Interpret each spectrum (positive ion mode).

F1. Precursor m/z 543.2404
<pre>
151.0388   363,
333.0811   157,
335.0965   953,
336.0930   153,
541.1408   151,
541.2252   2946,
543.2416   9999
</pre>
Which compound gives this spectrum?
Likely formula C24H40O12 ([M+Na]+, ion C24H40NaO12+). tR 202 s.

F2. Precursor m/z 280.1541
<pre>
117.0352   297,
134.0356   269,
135.0423   299,
145.0286   825 [C9H5O2+],
149.0600   1065 [C9H9O2+ (piece *C=Cc1ccc(O)c(OC)c1)],
163.0405   990,
177.0545   7685 [C10H9O3+ feruloyl acylium],
178.0580   704,
206.0581   1826 [C11H10O4+•],
207.0626   252,
221.0802   9999 [C12H13O4+ (piece *CCOC(=O)C=Cc1ccc(O)c(OC)c1)],
222.0835   1080
</pre>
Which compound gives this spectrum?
[M]+ of C15H22NO4, probably Feruloylcholine, COc1cc(C=CC(=O)OCC[N+](C)(C)C)ccc1O. Class: Cinnamic acids and derivatives. (p = 0.76). tR 188 s.
Chance of each structure for C15H22NO4 [M]+: Feruloylcholine, COc1cc(C=CC(=O)OCC[N+](C)(C)C)ccc1O: 0.76 | COc1ccc(C=CC(=O)OCC[N+](C)(C)C)cc1O: 0.05 | none of these: 0.19

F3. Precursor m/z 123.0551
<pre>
78.0345   2971 [C5H4N+ (loss of CH3NO)],
80.0503   9999 [C5H6N+ (loss of HNCO)],
81.0514   423,
96.0447   2715 [C5H6NO+ (loss of HCN)],
105.0427   388,
106.0290   525 [C6H4NO+ (loss of NH3)],
111.0315   793,
123.0542   6601 [precursor]
</pre>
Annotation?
Tentatively Nicotinamide, NC(=O)c1cccnc1 (C6H6N2O, [M+H]+). This spectrum alone may not be enough to confirm it. (p = 0.62). tR 21 s.
Chance of each structure for C6H6N2O [M+H]+: Nicotinamide, NC(=O)c1cccnc1: 0.62 | none of these: 0.38

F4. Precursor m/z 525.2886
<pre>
219.1012   3415 [C13H15O3+],
220.1053   1426,
255.0656   1177,
301.0647   475,
525.2867   9999 [precursor]
</pre>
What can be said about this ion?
[M+Na]+ of C22H46O12, probably undecaethylene glycol, OCCOCCOCCOCCOCCOCCOCCOCCOCCOCCOCCO. This ion alone may not settle the call. (p = 0.76). tR 225 s.

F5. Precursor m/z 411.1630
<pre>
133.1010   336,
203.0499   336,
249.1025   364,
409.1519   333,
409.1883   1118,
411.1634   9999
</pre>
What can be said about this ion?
Ion formula probably C18H28NaO9+. A better scan would help confirm this. tR 187 s.

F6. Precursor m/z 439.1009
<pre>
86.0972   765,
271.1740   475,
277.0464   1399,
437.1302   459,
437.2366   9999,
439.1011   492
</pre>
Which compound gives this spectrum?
Ion formula probably C21H20NaO9+. A better scan would help confirm this. Much of the strong signal is not assigned to this ion. tR 212 s.

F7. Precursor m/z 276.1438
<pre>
84.0454   526,
85.0283   575 [C4H5O2+],
86.0602   562 [C4H8NO+],
86.0974   1609,
87.0321   993,
88.0401   658 [C3H6NO2+],
97.0287   1867 [C5H5O2+],
98.0966   1117 [C6H12N+],
112.0404   972,
114.0555   928 [C5H8NO2+],
127.0373   885,
128.0714   495 [C6H10NO2+],
128.1068   1944 [C7H14NO+],
130.0488   495,
132.1001   781,
138.0551   549 [C7H8NO2+],
140.1061   534 [C8H14NO+],
142.0514   701,
143.0549   1109,
145.0754   1094,
154.0876   644,
158.1171   1199 [C8H16NO2+],
161.0676   2912,
164.0714   604 [C9H10NO2+],
164.1077   810 [C10H14NO+],
168.1026   740 [C9H14NO2+],
170.1183   781 [C9H16NO2+],
198.1122   804 [C10H16NO3+ (loss of C2H6O3)],
210.1098   787,
212.1281   4585 [C11H18NO3+ (loss of CH2O2 + H2O)],
214.1427   681,
216.1241   1525,
230.1374   9999,
231.1407   898,
258.1332   3025 [C12H20NO5+ (loss of H2O)],
276.1449   1199 [precursor]
</pre>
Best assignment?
Composition C12H22NO6+; not identified further. Class: Carboxylic acids and derivatives. (p = 1.00). tR 22 s.
Chance of each structure for C12H23NO7 [M+H-H2O]+: CC(C)CC(NCC(=O)C(O)C(O)C(O)CO)C(=O)O: 0.18 | CC(C)CC(NC(C=O)C(O)C(O)C(O)CO)C(=O)O: 0.16 | none of these: 0.66

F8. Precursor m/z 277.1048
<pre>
117.0332   479 [C8H5O+],
145.0298   539,
149.0599   1335 [C9H9O2+],
163.0403   730,
177.0542   9384 [C10H9O3+],
178.0560   741,
202.0859   507,
206.0550   1444 [C9H11NaO4+•],
221.0805   9999 [C12H13O4+ (loss of CH5NaO)],
222.0787   496
</pre>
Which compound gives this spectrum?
Ion formula probably C13H18NaO5+. This ion alone may not settle the call. (p = 0.59). tR 186 s.

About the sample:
Source given for the study: food metagenome
Mass spectrometer: maXis
Food description: mazuri elephant supplement 29
Material: Grain_mixtures_zoo_foods_wheat_base
Extract: ethanol
Method: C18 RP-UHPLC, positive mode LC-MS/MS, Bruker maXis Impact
Data set: GFOP - Food - Plate22 grain complex
